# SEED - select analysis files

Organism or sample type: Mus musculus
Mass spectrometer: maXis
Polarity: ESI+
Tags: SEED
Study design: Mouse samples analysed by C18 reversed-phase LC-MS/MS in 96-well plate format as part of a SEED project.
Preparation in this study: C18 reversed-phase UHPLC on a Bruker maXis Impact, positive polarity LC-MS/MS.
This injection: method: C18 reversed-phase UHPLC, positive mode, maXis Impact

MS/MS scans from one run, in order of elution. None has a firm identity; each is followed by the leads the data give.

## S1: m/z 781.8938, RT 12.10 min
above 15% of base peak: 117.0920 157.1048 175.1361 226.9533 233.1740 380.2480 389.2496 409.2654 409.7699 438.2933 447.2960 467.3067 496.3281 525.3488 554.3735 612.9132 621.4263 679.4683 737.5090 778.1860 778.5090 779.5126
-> Low-mass fragments fit 117.0920 C6H13O2+.

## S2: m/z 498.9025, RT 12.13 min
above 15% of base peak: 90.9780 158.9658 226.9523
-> Reads as salt cluster ion (C7H3O10F6Na6+). (p = 0.96)

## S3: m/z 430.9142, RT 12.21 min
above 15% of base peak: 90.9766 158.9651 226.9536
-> Reads as inorganic or metal-containing ion. (p = 0.80)

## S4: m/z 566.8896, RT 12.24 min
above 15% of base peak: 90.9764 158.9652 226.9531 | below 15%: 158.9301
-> Reads as inorganic or metal-containing ion. (p = 0.80)

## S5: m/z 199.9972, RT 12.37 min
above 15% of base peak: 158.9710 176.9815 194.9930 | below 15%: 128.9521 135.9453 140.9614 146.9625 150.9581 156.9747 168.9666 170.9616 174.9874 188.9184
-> Reads as inorganic or metal-containing ion. (p = 0.80)

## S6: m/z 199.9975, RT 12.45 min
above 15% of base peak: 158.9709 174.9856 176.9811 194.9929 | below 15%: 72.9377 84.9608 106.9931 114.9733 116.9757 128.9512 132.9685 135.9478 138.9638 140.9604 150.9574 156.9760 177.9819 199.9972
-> Reads as inorganic or metal-containing ion. (p = 0.80)
